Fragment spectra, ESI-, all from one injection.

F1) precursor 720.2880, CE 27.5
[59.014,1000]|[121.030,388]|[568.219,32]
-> Fragments with one fitting formula: 59.014 C2H3O2-. Candidate ion formulas, none certain: C35H46NO15- 0.48. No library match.

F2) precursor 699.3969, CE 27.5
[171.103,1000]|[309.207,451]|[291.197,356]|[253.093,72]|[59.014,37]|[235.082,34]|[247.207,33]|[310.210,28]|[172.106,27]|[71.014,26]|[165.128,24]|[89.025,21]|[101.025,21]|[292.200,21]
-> Likely formula C36H60O13 ([M-H]-, ion C36H59O13-). (p = 0.83).
Fragment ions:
  309.207 C18H29O4-
  291.197 C18H27O3-
  253.093 C9H17O8-
  171.103 C9H15O3-

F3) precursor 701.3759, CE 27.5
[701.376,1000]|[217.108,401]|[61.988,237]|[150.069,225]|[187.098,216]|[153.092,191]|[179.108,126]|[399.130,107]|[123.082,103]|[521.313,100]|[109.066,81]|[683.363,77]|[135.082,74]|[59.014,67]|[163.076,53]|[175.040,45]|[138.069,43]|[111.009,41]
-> Tentative composition C35H57O14-. (p = 0.81).
Fragment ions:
  701.376 precursor
  683.363 C35H55O13- (H2O lost)
  521.313 C29H45O8-
  399.130 C18H23O10-
  217.108 C10H17O5-
  187.098 C9H15O4-
  179.108 C11H15O2-
  175.040 C10H7O3-
  163.076 C10H11O2-
  153.092 C9H13O2-
  150.069 C9H10O2-•
  138.069 C8H10O2-•
  135.082 C9H11O-
  123.082 C8H11O-
  111.009 C5H3O3-
  109.066 C7H9O-
  59.014 C2H3O2-

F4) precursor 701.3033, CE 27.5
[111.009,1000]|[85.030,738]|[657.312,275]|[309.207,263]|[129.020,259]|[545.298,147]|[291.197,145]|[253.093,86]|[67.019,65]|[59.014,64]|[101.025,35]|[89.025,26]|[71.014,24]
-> Likely formula C33H50O16 ([M-H]-, ion C33H49O16-). (p = 0.79).
Fragment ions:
  657.312 C32H49O14- (CO2 lost)
  545.298 C27H45O11-
  309.207 C18H29O4-
  291.197 C18H27O3-
  253.093 C9H17O8-
  129.020 C5H5O4-
  111.009 C5H3O3-
  85.030 C4H5O2-
  67.019 C4H3O-
  59.014 C2H3O2-

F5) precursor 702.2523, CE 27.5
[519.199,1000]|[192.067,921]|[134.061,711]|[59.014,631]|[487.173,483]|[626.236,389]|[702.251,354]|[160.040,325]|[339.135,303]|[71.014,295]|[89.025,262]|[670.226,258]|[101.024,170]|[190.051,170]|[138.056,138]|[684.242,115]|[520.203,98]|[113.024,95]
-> Likely formula C33H41N3O14 ([M-H]-, ion C33H40N3O14-). (p = 0.79).
Fragment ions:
  702.251 precursor
  684.242 C33H38N3O13- (H2O lost)
  670.226 C32H36N3O13- (CH4O lost)
  626.236 C31H36N3O11- (C2H4O3 lost)
  519.199 C25H31N2O10-
  487.173 C24H27N2O9-
  339.135 C19H19N2O4-
  192.067 C10H10NO3-
  190.051 C10H8NO3-
  160.040 C9H6NO2-
  138.056 C7H8NO2-
  134.061 C8H8NO-
  113.024 C5H5O3-
  101.024 C4H5O3-
  89.025 C3H5O3-
  71.014 C3H3O2-
  59.014 C2H3O2-

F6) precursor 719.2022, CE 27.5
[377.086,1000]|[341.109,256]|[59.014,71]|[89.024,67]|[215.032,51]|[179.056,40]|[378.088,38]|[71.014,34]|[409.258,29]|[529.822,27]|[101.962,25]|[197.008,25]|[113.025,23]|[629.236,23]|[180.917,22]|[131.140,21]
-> Fragments with one fitting formula: 89.024 C3H5O3-, 59.014 C2H3O2-. No formula scored well. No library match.

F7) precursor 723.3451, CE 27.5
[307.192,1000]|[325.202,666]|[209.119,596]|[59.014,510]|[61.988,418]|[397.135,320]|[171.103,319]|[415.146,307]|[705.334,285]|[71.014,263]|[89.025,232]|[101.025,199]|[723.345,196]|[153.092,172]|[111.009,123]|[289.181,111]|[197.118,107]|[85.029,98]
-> Tentative composition C33H55O17-. (p = 0.81).
Fragment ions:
  723.345 precursor
  705.334 C33H53O16- (H2O lost)
  415.146 C15H27O13-
  397.135 C15H25O12-
  325.202 C18H29O5-
  307.192 C18H27O4-
  289.181 C18H25O3-
  209.119 C12H17O3-
  197.118 C11H17O3-
  171.103 C9H15O3-
  153.092 C9H13O2-
  111.009 C5H3O3-
  101.025 C4H5O3-
  89.025 C3H5O3-
  85.029 C4H5O2-
  71.014 C3H3O2-
  59.014 C2H3O2-

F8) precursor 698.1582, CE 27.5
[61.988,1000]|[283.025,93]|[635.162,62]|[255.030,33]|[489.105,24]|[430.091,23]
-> Candidate ion formulas, none certain: C29H32NO19- 0.70. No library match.

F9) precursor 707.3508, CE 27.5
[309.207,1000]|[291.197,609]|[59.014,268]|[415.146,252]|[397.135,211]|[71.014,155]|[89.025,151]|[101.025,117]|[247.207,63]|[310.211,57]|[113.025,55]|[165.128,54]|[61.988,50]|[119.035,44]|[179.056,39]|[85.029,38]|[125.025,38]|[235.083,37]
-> Tentative composition C33H55O16-. (p = 0.68).
Fragment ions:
  415.146 C15H27O13-
  397.135 C15H25O12-
  309.207 C18H29O4-
  291.197 C18H27O3-
  247.207 C17H27O-
  165.128 C11H17O-
  119.035 C4H7O4-
  113.025 C5H5O3-
  101.025 C4H5O3-
  89.025 C3H5O3-
  71.014 C3H3O2-
  59.014 C2H3O2-

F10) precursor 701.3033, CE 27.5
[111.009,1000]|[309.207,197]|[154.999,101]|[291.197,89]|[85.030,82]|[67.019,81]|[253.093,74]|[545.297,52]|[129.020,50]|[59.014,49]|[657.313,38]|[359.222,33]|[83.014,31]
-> Likely formula C33H50O16 ([M-H]-, ion C33H49O16-). (p = 0.79).
Fragment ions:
  545.297 C27H45O11-
  309.207 C18H29O4-
  291.197 C18H27O3-
  253.093 C9H17O8-
  129.020 C5H5O4-
  111.009 C5H3O3-
  85.030 C4H5O2-
  67.019 C4H3O-
  59.014 C2H3O2-

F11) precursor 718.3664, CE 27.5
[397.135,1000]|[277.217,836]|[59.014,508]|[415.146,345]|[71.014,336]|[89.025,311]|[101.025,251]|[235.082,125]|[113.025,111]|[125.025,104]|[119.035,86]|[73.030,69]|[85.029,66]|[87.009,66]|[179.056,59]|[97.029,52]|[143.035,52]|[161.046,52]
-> Candidate ion formulas, none certain: C34H56NO15- 0.64. Assuming C34H56NO15-: peaks explained: 415.146 C15H27O13-, 397.135 C15H25O12-, 277.217 C18H29O2-, 235.082 C9H15O7-, 179.056 C6H11O6-, 161.046 C6H9O5-, 143.035 C6H7O4-, 125.025 C6H5O3-, 119.035 C4H7O4-, 113.025 C5H5O3-, 101.025 C4H5O3-, 97.029 C5H5O2-, 89.025 C3H5O3-, 87.009 C3H3O3-, 85.029 C4H5O2-, 73.030 C3H5O2-, 71.014 C3H3O2-, 59.014 C2H3O2-. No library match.

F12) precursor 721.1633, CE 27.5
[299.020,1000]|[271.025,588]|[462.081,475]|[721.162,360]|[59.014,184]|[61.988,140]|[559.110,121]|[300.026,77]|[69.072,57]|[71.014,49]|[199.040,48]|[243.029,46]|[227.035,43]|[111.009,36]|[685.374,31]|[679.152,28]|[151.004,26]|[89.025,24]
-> Tentative composition C32H33O19-. (p = 0.69).
Fragment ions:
  721.162 precursor
  559.110 C26H23O14-
  462.081 C21H18O12-•
  243.029 C13H7O5-
  227.035 C13H7O4-
  199.040 C12H7O3-
  71.014 C3H3O2-
  59.014 C2H3O2-

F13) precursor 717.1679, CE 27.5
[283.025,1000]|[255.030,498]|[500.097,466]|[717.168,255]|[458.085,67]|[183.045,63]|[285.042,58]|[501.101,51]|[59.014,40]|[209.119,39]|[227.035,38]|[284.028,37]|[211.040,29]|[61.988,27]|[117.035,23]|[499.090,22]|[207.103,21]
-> Tentative composition C33H33O18-. (p = 0.64).
Fragment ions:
  717.168 precursor
  500.097 C24H20O12-•
  285.042 C15H9O6-
  183.045 C12H7O2-
  59.014 C2H3O2-

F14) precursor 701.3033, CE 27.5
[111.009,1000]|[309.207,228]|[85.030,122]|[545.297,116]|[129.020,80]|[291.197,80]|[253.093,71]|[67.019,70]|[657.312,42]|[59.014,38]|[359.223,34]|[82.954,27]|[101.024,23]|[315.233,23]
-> Likely formula C33H50O16 ([M-H]-, ion C33H49O16-). (p = 0.79).
Fragment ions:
  657.312 C32H49O14- (CO2 lost)
  545.297 C27H45O11-
  309.207 C18H29O4-
  291.197 C18H27O3-
  253.093 C9H17O8-
  129.020 C5H5O4-
  111.009 C5H3O3-
  85.030 C4H5O2-
  67.019 C4H3O-

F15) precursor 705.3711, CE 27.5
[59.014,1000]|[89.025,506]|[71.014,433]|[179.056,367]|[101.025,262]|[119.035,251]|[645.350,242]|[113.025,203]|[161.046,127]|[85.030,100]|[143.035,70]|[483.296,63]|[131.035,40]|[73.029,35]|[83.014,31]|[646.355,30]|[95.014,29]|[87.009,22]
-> Tentative composition C34H57O15-. (p = 0.85).
Fragment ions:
  645.350 C32H53O13- (C2H4O2 lost)
  483.296 C26H43O8-
  179.056 C6H11O6-
  161.046 C6H9O5-
  143.035 C6H7O4-
  131.035 C5H7O4-
  119.035 C4H7O4-
  113.025 C5H5O3-
  101.025 C4H5O3-
  89.025 C3H5O3-
  85.030 C4H5O2-
  71.014 C3H3O2-
  59.014 C2H3O2-

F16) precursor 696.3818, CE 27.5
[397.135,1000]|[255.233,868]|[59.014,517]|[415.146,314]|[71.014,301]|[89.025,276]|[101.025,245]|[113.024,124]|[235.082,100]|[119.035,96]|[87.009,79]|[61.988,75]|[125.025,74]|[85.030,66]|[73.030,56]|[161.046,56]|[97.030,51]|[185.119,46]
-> Fragments with one fitting formula: 161.046 C6H9O5-, 125.025 C6H5O3-, 119.035 C4H7O4-, 113.024 C5H5O3-, 101.025 C4H5O3-, 97.030 C5H5O2-, 89.025 C3H5O3-, 87.009 C3H3O3-, 85.030 C4H5O2-, 73.030 C3H5O2-, 71.014 C3H3O2-, 59.014 C2H3O2-. No formula scored well. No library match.

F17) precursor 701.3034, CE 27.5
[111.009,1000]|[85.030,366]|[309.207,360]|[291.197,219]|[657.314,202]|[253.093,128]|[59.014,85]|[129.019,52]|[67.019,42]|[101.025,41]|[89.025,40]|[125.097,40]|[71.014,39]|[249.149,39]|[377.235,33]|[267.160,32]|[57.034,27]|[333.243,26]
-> Likely formula C33H50O16 ([M-H]-, ion C33H49O16-). (p = 0.78).
Fragment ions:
  657.314 C32H49O14- (CO2 lost)
  309.207 C18H29O4-
  291.197 C18H27O3-
  253.093 C9H17O8-
  129.019 C5H5O4-
  125.097 C8H13O-
  111.009 C5H3O3-
  101.025 C4H5O3-
  89.025 C3H5O3-
  85.030 C4H5O2-
  67.019 C4H3O-
  59.014 C2H3O2-

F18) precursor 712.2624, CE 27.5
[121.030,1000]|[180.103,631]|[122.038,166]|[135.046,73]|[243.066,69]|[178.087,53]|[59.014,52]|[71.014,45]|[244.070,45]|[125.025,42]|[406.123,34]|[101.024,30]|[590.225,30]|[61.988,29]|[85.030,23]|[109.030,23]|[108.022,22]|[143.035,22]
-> Tentative composition C36H42NO14-. (p = 0.77).
Fragment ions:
  243.066 C14H11O4-
  180.103 C10H14NO2-
  178.087 C10H12NO2-
  135.046 C8H7O2-
  125.025 C6H5O3-
  122.038 C7H6O2-•
  121.030 C7H5O2-
  71.014 C3H3O2-
  59.014 C2H3O2-

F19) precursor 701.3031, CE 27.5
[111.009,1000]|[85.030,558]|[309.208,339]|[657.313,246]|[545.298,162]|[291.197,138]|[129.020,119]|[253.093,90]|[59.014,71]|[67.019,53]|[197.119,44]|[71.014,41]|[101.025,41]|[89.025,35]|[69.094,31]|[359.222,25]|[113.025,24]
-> Likely formula C33H50O16 ([M-H]-, ion C33H49O16-). (p = 0.79).
Fragment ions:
  657.313 C32H49O14- (CO2 lost)
  545.298 C27H45O11-
  309.208 C18H29O4-
  291.197 C18H27O3-
  253.093 C9H17O8-
  197.119 C11H17O3-
  129.020 C5H5O4-
  111.009 C5H3O3-
  101.025 C4H5O3-
  85.030 C4H5O2-
  71.014 C3H3O2-
  67.019 C4H3O-
  59.014 C2H3O2-

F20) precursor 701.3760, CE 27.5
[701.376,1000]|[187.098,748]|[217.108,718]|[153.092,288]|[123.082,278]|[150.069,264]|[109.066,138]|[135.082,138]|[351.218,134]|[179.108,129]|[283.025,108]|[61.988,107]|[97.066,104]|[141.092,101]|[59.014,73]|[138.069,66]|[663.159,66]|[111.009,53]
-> Tentative composition C35H57O14-. (p = 0.81).
Fragment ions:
  701.376 precursor
  351.218 C20H31O5-
  217.108 C10H17O5-
  187.098 C9H15O4-
  179.108 C11H15O2-
  153.092 C9H13O2-
  150.069 C9H10O2-•
  141.092 C8H13O2-
  135.082 C9H11O-
  123.082 C8H11O-
  111.009 C5H3O3-
  109.066 C7H9O-
  97.066 C6H9O-
  59.014 C2H3O2-

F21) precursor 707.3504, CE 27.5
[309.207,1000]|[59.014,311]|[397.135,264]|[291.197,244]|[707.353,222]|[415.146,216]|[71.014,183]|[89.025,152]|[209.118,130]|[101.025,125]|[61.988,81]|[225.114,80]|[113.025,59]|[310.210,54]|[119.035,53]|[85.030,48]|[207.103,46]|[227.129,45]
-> Tentative composition C33H55O16-. (p = 0.68).
Fragment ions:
  707.353 precursor
  415.146 C15H27O13-
  397.135 C15H25O12-
  309.207 C18H29O4-
  291.197 C18H27O3-
  227.129 C12H19O4-
  225.114 C12H17O4-
  209.118 C12H17O3-
  207.103 C12H15O3-
  119.035 C4H7O4-
  113.025 C5H5O3-
  101.025 C4H5O3-
  89.025 C3H5O3-
  85.030 C4H5O2-
  71.014 C3H3O2-
  59.014 C2H3O2-

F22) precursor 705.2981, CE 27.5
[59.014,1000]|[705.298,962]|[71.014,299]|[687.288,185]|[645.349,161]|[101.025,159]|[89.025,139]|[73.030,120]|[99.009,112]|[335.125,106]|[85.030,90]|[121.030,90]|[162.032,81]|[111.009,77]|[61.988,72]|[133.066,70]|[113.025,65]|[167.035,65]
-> Precursor loses H2O to 687.288. Fragments with one fitting formula: 113.025 C5H5O3-, 111.009 C5H3O3-, 101.025 C4H5O3-, 99.009 C4H3O3-, 89.025 C3H5O3-, 85.030 C4H5O2-, 73.030 C3H5O2-, 71.014 C3H3O2-, 59.014 C2H3O2-. Candidate ion formulas, none certain: C33H45N4O13- 0.23. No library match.

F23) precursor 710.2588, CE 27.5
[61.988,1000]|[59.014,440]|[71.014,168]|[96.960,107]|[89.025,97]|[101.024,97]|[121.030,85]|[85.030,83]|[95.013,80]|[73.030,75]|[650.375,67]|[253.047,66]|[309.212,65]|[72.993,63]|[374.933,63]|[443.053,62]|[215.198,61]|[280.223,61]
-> Fragments with one fitting formula: 101.024 C4H5O3-, 95.013 C5H3O2-, 89.025 C3H5O3-, 85.030 C4H5O2-, 73.030 C3H5O2-, 72.993 C2HO3-, 71.014 C3H3O2-, 59.014 C2H3O2-. No formula scored well. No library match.

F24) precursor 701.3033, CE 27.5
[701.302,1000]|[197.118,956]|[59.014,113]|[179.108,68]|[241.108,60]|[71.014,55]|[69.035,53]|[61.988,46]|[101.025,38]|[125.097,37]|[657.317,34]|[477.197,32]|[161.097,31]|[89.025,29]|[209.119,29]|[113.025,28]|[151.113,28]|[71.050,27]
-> Fragments with one fitting formula: 71.014 C3H3O2-, 69.035 C4H5O-, 59.014 C2H3O2-. No formula scored well. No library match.

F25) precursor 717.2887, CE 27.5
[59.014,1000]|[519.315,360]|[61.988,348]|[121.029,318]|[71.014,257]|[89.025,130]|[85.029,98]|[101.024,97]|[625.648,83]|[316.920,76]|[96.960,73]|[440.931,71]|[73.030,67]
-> Fragments with one fitting formula: 101.024 C4H5O3-, 89.025 C3H5O3-, 85.029 C4H5O2-, 73.030 C3H5O2-, 71.014 C3H3O2-, 59.014 C2H3O2-. No formula scored well. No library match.

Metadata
Source given for the study: Aconitum carmichaelii
MS platform: Q Exactive
Study: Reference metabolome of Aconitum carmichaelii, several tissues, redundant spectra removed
